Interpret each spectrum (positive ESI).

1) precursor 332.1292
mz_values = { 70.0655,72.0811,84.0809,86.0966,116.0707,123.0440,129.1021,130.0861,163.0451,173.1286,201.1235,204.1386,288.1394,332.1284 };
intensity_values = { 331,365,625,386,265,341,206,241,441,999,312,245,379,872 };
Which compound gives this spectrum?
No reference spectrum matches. No confident formula. Losses from the precursor: CO2 to 288.1394. Fragments with one fitting formula: 116.0707 C5H10NO2+, 86.0966 C5H12N+, 84.0809 C5H10N+, 72.0811 C4H10N+, 70.0655 C4H8N+. Commonly read as 86.0966 (leucine or isoleucine immonium), 84.0809 (lysine or pipecolate immonium), 70.0655 (proline immonium), though other structures fit. Retention 101 s.

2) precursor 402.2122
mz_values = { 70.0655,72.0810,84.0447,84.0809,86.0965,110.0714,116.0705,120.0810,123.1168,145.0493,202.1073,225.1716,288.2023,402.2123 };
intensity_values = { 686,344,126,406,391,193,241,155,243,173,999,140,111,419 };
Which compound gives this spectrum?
C19H32NO8+; most likely C19H31NO8 as [M+H]+. No structure assigned. Class: Carboxylic acids and derivatives. This scan alone may not settle the call. Retention 103 s.
Peak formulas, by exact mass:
- m/z 402.2123 precursor
- m/z 202.1073 C9H16NO4+
- m/z 145.0493 C6H9O4+
- m/z 123.1168 C9H15+
- m/z 120.0810 C8H10N+
- m/z 116.0705 C5H10NO2+
- m/z 86.0965 C5H12N+
- m/z 84.0809 C5H10N+
- m/z 84.0447 C4H6NO+
- m/z 72.0810 C4H10N+
- m/z 70.0655 C4H8N+
Ranked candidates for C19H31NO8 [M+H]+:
- CC1(C)CC(OC(=O)CCC(=O)O)CC(C)(C)N1CCOC(=O)CCC(=O)O (in silico), p=18%
- other, p=82%

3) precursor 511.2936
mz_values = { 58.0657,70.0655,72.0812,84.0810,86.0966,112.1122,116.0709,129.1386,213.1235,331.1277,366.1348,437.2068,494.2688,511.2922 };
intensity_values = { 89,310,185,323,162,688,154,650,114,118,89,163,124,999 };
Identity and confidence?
Tentative composition C28H39N4O5+. Retention 95 s.
Peak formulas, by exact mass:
- m/z 511.2922 precursor
- m/z 437.2068 C25H29N2O5+ loss of C3H10N2
- m/z 366.1348 C21H20NO5+
- m/z 331.1277 C17H19N2O5+
- m/z 213.1235 C10H17N2O3+
- m/z 129.1386 C7H17N2+
- m/z 116.0709 C5H10NO2+
- m/z 112.1122 C7H14N+
- m/z 86.0966 C5H12N+
- m/z 84.0810 C5H10N+
- m/z 72.0812 C4H10N+
- m/z 70.0655 C4H8N+
- m/z 58.0657 C3H8N+

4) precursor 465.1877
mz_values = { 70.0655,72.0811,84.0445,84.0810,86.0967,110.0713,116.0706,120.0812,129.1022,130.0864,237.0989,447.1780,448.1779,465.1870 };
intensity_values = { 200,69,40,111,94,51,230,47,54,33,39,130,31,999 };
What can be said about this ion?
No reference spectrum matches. Tentative formulas, best first: C22H29N2O9+ (89% of fragment height). Losses from the precursor: H2O to 447.1780. Fragments with one fitting formula: 120.0812 C8H10N+, 116.0706 C5H10NO2+, 86.0967 C5H12N+, 84.0810 C5H10N+, 84.0445 C4H6NO+, 72.0811 C4H10N+, 70.0655 C4H8N+. Commonly read as 120.0812 (phenylalanine immonium), 86.0967 (leucine or isoleucine immonium), 84.0810 (lysine or pipecolate immonium), though other structures fit. Retention 97 s.

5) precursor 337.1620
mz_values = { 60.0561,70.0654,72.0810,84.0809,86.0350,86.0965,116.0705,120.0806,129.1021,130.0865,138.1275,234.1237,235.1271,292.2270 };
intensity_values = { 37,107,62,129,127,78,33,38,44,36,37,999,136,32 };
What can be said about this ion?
Reads as metal adduct ion. Retention 99 s.

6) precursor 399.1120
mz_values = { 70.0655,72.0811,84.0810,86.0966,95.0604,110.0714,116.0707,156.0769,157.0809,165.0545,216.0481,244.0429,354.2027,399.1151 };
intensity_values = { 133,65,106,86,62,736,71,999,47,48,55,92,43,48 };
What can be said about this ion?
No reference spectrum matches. Tentative formulas, best first: C19H19N4O4S+ (90% of fragment height). Fragments with one fitting formula: 116.0707 C5H10NO2+, 95.0604 C5H7N2+, 86.0966 C5H12N+, 84.0810 C5H10N+, 72.0811 C4H10N+, 70.0655 C4H8N+. Retention 100 s.

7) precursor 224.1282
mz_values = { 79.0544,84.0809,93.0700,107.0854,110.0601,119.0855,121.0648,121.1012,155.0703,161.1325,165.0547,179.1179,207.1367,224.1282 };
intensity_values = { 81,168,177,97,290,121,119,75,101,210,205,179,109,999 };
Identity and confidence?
Tentative composition C12H18NO3+. Retention 104 s.
Peak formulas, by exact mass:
- m/z 224.1282 precursor
- m/z 165.0547 C9H9O3+ loss of C3H9N
- m/z 155.0703 C8H11O3+ loss of C4H7N
- m/z 121.0648 C8H9O+
- m/z 119.0855 C9H11+
- m/z 110.0601 C6H8NO+
- m/z 107.0854 C8H11+
- m/z 93.0700 C7H9+
- m/z 84.0809 C5H10N+
- m/z 79.0544 C6H7+

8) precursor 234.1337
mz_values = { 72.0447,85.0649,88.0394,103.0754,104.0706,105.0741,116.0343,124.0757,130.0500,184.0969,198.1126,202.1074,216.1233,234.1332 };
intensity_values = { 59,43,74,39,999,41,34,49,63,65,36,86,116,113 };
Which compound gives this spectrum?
Tentatively Methyl pantothenate, COC(=O)CCNC(=O)C(O)C(C)(C)CO (C10H19NO5, [M+H]+). Class: Carboxylic acids and derivatives. Retention 95 s.
Peak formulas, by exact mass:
- m/z 234.1332 precursor
- m/z 216.1233 C10H18NO4+ loss of H2O
- m/z 202.1074 C9H16NO4+ loss of CH4O
- m/z 184.0969 C9H14NO3+ loss of CH6O2
- m/z 130.0500 C5H8NO3+
- m/z 124.0757 C7H10NO+
- m/z 104.0706 C4H10NO2+
- m/z 88.0394 C3H6NO2+
- m/z 85.0649 C5H9O+
- m/z 72.0447 C3H6NO+
Ranked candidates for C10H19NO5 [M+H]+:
- Methyl pantothenate, COC(=O)CCNC(=O)C(O)C(C)(C)CO, p=65%
- other, p=35%

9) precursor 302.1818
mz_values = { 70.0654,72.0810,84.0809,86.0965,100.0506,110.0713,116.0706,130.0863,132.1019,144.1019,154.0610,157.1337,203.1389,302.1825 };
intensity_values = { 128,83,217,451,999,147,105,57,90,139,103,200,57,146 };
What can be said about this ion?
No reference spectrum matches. No confident formula. Fragments with one fitting formula: 86.0965 C5H12N+, 84.0809 C5H10N+, 72.0810 C4H10N+, 70.0654 C4H8N+. Commonly read as 86.0965 (leucine or isoleucine immonium), 84.0809 (lysine or pipecolate immonium), though other structures fit. Retention 100 s.

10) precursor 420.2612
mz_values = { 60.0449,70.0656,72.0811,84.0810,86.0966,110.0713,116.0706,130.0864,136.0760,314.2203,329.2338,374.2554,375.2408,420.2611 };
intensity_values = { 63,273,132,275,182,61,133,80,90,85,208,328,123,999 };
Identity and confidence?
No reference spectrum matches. No confident formula. Losses from the precursor: CH3NO to 375.2408, CH2O2 to 374.2554. Fragments with one fitting formula: 136.0760 C8H10NO+, 116.0706 C5H10NO2+, 86.0966 C5H12N+, 84.0810 C5H10N+, 72.0811 C4H10N+, 70.0656 C4H8N+, 60.0449 C2H6NO+. Commonly read as 136.0760 (tyrosine immonium), 86.0966 (leucine or isoleucine immonium), 84.0810 (lysine or pipecolate immonium), though other structures fit. Retention 97 s.

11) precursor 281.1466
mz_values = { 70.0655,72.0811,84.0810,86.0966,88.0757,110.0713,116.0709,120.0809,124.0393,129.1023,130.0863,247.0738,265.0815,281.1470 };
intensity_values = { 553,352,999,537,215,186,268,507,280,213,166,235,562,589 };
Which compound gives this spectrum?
Composition C12H22N2NaO4+; not identified further. This scan alone may not settle the call. Retention 98 s.
Peak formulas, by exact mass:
- m/z 281.1470 precursor
- m/z 130.0863 C6H12NO2+
- m/z 129.1023 C6H13N2O+
- m/z 124.0393 C6H6NO2+
- m/z 120.0809 C8H10N+
- m/z 116.0709 C5H10NO2+
- m/z 88.0757 C4H10NO+
- m/z 86.0966 C5H12N+
- m/z 84.0810 C5H10N+
- m/z 72.0811 C4H10N+
- m/z 70.0655 C4H8N+

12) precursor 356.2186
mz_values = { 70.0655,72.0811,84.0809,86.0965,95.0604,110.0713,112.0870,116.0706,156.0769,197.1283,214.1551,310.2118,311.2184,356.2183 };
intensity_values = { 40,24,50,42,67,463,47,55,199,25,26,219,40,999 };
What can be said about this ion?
C17H30N3O5+; most likely C17H29N3O5 as [M+H]+. No structure assigned. Class: Carboxylic acids and derivatives. Retention 99 s.
Peak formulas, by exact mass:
- m/z 356.2183 precursor
- m/z 310.2118 C16H28N3O3+ loss of CH2O2
- m/z 214.1551 C10H20N3O2+
- m/z 197.1283 C10H17N2O2+
- m/z 156.0769 C6H10N3O2+
- m/z 116.0706 C5H10NO2+
- m/z 112.0870 C5H10N3+
- m/z 110.0713 C5H8N3+
- m/z 95.0604 C5H7N2+
- m/z 86.0965 C5H12N+
- m/z 84.0809 C5H10N+
- m/z 72.0811 C4H10N+
- m/z 70.0655 C4H8N+

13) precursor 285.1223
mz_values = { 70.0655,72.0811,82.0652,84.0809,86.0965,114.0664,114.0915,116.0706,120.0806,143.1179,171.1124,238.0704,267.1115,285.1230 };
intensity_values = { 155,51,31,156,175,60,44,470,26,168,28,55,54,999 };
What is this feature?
C14H18N2NaO3+; most likely C14H18N2O3 as [M+Na]+. No structure assigned. Class: Carboxylic acids and derivatives. Retention 105 s.
Peak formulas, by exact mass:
- m/z 285.1230 precursor
- m/z 267.1115 C14H16N2NaO2+ loss of H2O
- m/z 171.1124 C8H15N2O2+
- m/z 143.1179 C7H15N2O+
- m/z 120.0806 C8H10N+
- m/z 116.0706 C5H10NO2+
- m/z 114.0915 C6H12NO+
- m/z 86.0965 C5H12N+
- m/z 84.0809 C5H10N+
- m/z 82.0652 C5H8N+
- m/z 72.0811 C4H10N+
- m/z 70.0655 C4H8N+
Ranked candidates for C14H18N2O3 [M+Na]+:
- Prolylyphenylalanine, O=C(O)C(Cc1ccccc1)NC(=O)C1CCCN1, p=20%
- other, p=80%

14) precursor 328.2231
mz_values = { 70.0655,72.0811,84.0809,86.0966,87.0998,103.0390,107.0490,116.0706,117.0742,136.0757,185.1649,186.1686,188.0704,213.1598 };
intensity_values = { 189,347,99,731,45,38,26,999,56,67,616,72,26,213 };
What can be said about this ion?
Tentatively Leu-Val-Pro, CC(C)CC(N)C(=O)NC(C(=O)N1CCCC1C(=O)O)C(C)C or a related isomer (C16H29N3O4, [M+H]+). Class: Carboxylic acids and derivatives. Retention 99 s.
Peak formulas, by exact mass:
- m/z 213.1598 C11H21N2O2+
- m/z 185.1649 C10H21N2O+
- m/z 136.0757 C8H10NO+
- m/z 116.0706 C5H10NO2+
- m/z 86.0966 C5H12N+
- m/z 84.0809 C5H10N+
- m/z 72.0811 C4H10N+
- m/z 70.0655 C4H8N+
Ranked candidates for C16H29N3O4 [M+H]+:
- Ile-Val-Pro, CCC(C)C(N)C(=O)NC(C(=O)N1CCCC1C(=O)O)C(C)C, p=10%
- Val-Ile-Pro, CCC(C)C(NC(=O)C(N)C(C)C)C(=O)N1CCCC1C(=O)O, p=8%
- Leu-Val-Pro, CC(C)CC(N)C(=O)NC(C(=O)N1CCCC1C(=O)O)C(C)C, p=6%
- Val-Leu-Pro, CC(C)CC(NC(=O)C(N)C(C)C)C(=O)N1CCCC1C(=O)O, p=4%
- other, p=72%

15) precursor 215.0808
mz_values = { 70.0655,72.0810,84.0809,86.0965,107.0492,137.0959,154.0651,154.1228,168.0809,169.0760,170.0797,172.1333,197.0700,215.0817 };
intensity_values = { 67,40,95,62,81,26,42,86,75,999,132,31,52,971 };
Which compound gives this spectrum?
C12H11N2O2+; most likely C12H10N2O2 as [M+H]+. No structure assigned. Retention 101 s.
Peak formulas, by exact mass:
- m/z 215.0817 precursor
- m/z 197.0700 C12H9N2O+ loss of H2O
- m/z 169.0760 C11H9N2+ loss of CH2O2
- m/z 154.0651 C11H8N+ loss of CH3NO2
- m/z 107.0492 C7H7O+
Ranked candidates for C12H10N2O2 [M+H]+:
- 4,9-dihydro-3H-pyrido[3,4-b]indole-3-carboxylic acid, O=C(O)C1Cc2c([nH]c3ccccc23)C=N1, p=48%
- other, p=52%

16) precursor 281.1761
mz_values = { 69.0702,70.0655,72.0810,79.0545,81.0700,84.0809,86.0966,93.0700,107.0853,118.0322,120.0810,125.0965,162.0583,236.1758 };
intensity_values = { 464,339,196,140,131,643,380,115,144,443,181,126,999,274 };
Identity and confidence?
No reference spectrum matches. No confident formula. Fragments with one fitting formula: 125.0965 C8H13O+, 120.0810 C8H10N+, 107.0853 C8H11+, 93.0700 C7H9+, 84.0809 C5H10N+, 81.0700 C6H9+, 79.0545 C6H7+, 72.0810 C4H10N+, 70.0655 C4H8N+, 69.0702 C5H9+. Commonly read as 120.0810 (phenylalanine immonium), 84.0809 (lysine or pipecolate immonium), 70.0655 (proline immonium), though other structures fit. Retention 103 s.

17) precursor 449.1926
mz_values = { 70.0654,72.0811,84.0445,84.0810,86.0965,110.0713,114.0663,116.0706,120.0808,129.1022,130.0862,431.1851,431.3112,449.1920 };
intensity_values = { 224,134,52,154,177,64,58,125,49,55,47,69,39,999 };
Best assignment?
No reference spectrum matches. No confident formula. Fragments with one fitting formula: 120.0808 C8H10N+, 116.0706 C5H10NO2+, 86.0965 C5H12N+, 84.0810 C5H10N+, 84.0445 C4H6NO+, 72.0811 C4H10N+, 70.0654 C4H8N+. Commonly read as 120.0808 (phenylalanine immonium), 86.0965 (leucine or isoleucine immonium), 84.0810 (lysine or pipecolate immonium), though other structures fit. Retention 105 s.

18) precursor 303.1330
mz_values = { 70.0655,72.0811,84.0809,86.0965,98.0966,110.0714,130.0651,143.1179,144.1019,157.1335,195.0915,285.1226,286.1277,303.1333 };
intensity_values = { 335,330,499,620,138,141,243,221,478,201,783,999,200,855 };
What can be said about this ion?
Tentative composition C16H19N2O4+. This scan alone may not settle the call. Retention 104 s.
Peak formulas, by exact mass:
- m/z 303.1333 precursor
- m/z 285.1226 C16H17N2O3+ loss of H2O
- m/z 195.0915 C13H11N2+
- m/z 144.1019 C7H14NO2+
- m/z 130.0651 C9H8N+
- m/z 98.0966 C6H12N+
- m/z 86.0965 C5H12N+
- m/z 84.0809 C5H10N+
- m/z 72.0811 C4H10N+
- m/z 70.0655 C4H8N+

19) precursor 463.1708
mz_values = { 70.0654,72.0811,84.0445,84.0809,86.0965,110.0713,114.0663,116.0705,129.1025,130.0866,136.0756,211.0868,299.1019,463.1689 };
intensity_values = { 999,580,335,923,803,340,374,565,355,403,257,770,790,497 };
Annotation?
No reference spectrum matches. No confident formula. Fragments with one fitting formula: 130.0866 C6H12NO2+, 129.1025 C6H13N2O+, 116.0705 C5H10NO2+, 86.0965 C5H12N+, 84.0809 C5H10N+, 84.0445 C4H6NO+, 72.0811 C4H10N+, 70.0654 C4H8N+. Commonly read as 86.0965 (leucine or isoleucine immonium), 84.0809 (lysine or pipecolate immonium), 84.0445 (glutamate or glutamine fragment), though other structures fit. Retention 105 s.

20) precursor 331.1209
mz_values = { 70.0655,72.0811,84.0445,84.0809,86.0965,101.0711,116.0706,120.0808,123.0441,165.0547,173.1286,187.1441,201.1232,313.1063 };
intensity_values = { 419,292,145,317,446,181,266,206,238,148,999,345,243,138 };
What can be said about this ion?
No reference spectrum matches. No confident formula. Fragments with one fitting formula: 120.0808 C8H10N+, 116.0706 C5H10NO2+, 101.0711 C4H9N2O+, 86.0965 C5H12N+, 84.0809 C5H10N+, 84.0445 C4H6NO+, 72.0811 C4H10N+, 70.0655 C4H8N+. Commonly read as 120.0808 (phenylalanine immonium), 86.0965 (leucine or isoleucine immonium), 84.0809 (lysine or pipecolate immonium), though other structures fit. Retention 104 s.

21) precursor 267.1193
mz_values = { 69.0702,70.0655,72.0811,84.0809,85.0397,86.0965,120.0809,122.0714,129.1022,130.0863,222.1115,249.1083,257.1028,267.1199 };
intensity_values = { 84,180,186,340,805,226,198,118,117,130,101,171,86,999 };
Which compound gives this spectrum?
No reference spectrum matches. Tentative formulas, best first: C10H15N6O3+ (89% of fragment height); C9H19N2O7+ (69% of fragment height). Losses from the precursor: H2O to 249.1083. Fragments with one fitting formula: 85.0397 C3H5N2O+, 72.0811 C4H10N+, 70.0655 C4H8N+, 69.0702 C5H9+. Commonly read as 70.0655 (proline immonium), though other structures fit. Retention 106 s.

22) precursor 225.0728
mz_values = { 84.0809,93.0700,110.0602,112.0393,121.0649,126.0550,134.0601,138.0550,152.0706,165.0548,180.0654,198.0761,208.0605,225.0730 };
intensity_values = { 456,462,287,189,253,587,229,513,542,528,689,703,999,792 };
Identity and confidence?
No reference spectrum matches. No confident formula. Fragments with one fitting formula: 93.0700 C7H9+. Retention 100 s.

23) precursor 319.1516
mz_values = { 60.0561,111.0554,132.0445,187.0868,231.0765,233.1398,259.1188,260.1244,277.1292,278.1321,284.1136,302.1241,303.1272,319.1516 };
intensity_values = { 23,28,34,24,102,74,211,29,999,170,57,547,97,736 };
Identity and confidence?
Tentative composition C14H19N6O3+. Retention 97 s.
Peak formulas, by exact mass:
- m/z 319.1516 precursor
- m/z 302.1241 C14H16N5O3+ loss of NH3
- m/z 284.1136 C14H14N5O2+ loss of H2O + NH3
- m/z 277.1292 C13H17N4O3+ loss of CH2N2
- m/z 259.1188 C13H15N4O2+ loss of CH4N2O
- m/z 233.1398 C12H17N4O+ loss of C2H2N2O2
- m/z 231.0765 C12H11N2O3+ loss of C2H8N4

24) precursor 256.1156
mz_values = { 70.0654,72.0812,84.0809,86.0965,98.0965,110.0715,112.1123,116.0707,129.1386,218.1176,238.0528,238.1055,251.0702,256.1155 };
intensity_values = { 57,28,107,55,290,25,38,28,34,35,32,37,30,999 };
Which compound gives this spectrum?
C10H19NNaO5+; most likely C10H19NO5 as [M+Na]+. No structure assigned. Retention 95 s.
Peak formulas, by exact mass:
- m/z 256.1155 precursor
- m/z 238.1055 C10H17NNaO4+ loss of H2O
- m/z 116.0707 C5H10NO2+
- m/z 112.1123 C7H14N+
- m/z 98.0965 C6H12N+
- m/z 86.0965 C5H12N+
- m/z 84.0809 C5H10N+
- m/z 72.0812 C4H10N+
- m/z 70.0654 C4H8N+
Ranked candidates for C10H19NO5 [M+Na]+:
- Hopantenic acid, CC(C)(CO)C(O)C(=O)NCCCC(=O)O, p=45%
- other, p=55%

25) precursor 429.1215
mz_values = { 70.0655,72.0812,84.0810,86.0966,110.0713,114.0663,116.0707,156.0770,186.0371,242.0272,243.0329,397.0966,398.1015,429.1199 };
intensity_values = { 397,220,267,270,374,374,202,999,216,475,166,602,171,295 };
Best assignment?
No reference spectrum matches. No confident formula. Losses from the precursor: CH4O to 397.0966. Fragments with one fitting formula: 116.0707 C5H10NO2+, 86.0966 C5H12N+, 84.0810 C5H10N+, 72.0812 C4H10N+, 70.0655 C4H8N+. Commonly read as 86.0966 (leucine or isoleucine immonium), 84.0810 (lysine or pipecolate immonium), 70.0655 (proline immonium), though other structures fit. Retention 98 s.

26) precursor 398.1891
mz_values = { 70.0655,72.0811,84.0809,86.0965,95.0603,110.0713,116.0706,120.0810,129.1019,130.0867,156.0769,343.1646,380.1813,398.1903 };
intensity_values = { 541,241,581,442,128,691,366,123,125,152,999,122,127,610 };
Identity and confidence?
Tentative composition C18H28N3O7+. Retention 103 s.
Peak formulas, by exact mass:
- m/z 398.1903 precursor
- m/z 380.1813 C18H26N3O6+ loss of H2O
- m/z 343.1646 C16H25NO7+•
- m/z 156.0769 C6H10N3O2+
- m/z 130.0867 C6H12NO2+
- m/z 129.1019 C6H13N2O+
- m/z 120.0810 C8H10N+
- m/z 116.0706 C5H10NO2+
- m/z 110.0713 C5H8N3+
- m/z 95.0603 C5H7N2+
- m/z 86.0965 C5H12N+
- m/z 84.0809 C5H10N+
- m/z 72.0811 C4H10N+
- m/z 70.0655 C4H8N+

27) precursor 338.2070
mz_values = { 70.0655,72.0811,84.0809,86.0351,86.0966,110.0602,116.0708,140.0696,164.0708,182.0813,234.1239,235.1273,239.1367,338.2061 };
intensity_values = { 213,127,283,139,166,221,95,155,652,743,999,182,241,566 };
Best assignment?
C15H29N3NaO4+; most likely C15H29N3O4 as [M+Na]+. No structure assigned. Retention 96 s.
Peak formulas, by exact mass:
- m/z 338.2061 precursor
- m/z 239.1367 C10H20N2NaO3+ loss of C5H9NO
- m/z 182.0813 C9H12NO3+
- m/z 164.0708 C9H10NO2+
- m/z 116.0708 C5H10NO2+
- m/z 110.0602 C6H8NO+
- m/z 86.0966 C5H12N+
- m/z 84.0809 C5H10N+
- m/z 72.0811 C4H10N+
- m/z 70.0655 C4H8N+
Ranked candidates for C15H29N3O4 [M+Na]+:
- CC(C)C(N)C(=O)NC(C(=O)NC(C(=O)O)C(C)C)C(C)C, p=23%
- other, p=77%

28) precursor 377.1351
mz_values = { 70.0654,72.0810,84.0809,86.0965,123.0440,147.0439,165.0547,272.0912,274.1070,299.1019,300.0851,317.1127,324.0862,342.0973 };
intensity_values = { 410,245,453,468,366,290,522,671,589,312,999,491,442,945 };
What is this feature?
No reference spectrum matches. Tentative formulas, best first: C18H21N2O7+ (93% of fragment height). Losses from the precursor: H2O + NH3 to 342.0973, C2H4O2 to 317.1127. Fragments with one fitting formula: 86.0965 C5H12N+, 84.0809 C5H10N+, 72.0810 C4H10N+, 70.0654 C4H8N+. Commonly read as 86.0965 (leucine or isoleucine immonium), 84.0809 (lysine or pipecolate immonium), 70.0654 (proline immonium), though other structures fit. Retention 102 s.

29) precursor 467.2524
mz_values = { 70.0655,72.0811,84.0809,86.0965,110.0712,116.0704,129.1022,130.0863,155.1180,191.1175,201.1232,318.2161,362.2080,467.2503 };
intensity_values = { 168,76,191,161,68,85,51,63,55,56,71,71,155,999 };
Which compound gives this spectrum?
Tentative composition C22H35N4O7+. Retention 106 s.
Peak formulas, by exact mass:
- m/z 467.2503 precursor
- m/z 362.2080 C19H28N3O4+
- m/z 318.2161 C18H28N3O2+
- m/z 201.1232 C9H17N2O3+
- m/z 191.1175 C11H15N2O+
- m/z 155.1180 C8H15N2O+
- m/z 130.0863 C6H12NO2+
- m/z 129.1022 C6H13N2O+
- m/z 116.0704 C5H10NO2+
- m/z 110.0712 C5H8N3+
- m/z 86.0965 C5H12N+
- m/z 84.0809 C5H10N+
- m/z 72.0811 C4H10N+
- m/z 70.0655 C4H8N+

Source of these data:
Source: Mus musculus
Acquired on: Q Exactive
Study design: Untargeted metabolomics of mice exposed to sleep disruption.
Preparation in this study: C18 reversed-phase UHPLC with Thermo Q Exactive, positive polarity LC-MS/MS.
Treatment: sleep disruption (group not specified)
Strain: C57BL/6N
Method: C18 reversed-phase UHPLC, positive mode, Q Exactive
Title: ONR MouseStudy
Accession: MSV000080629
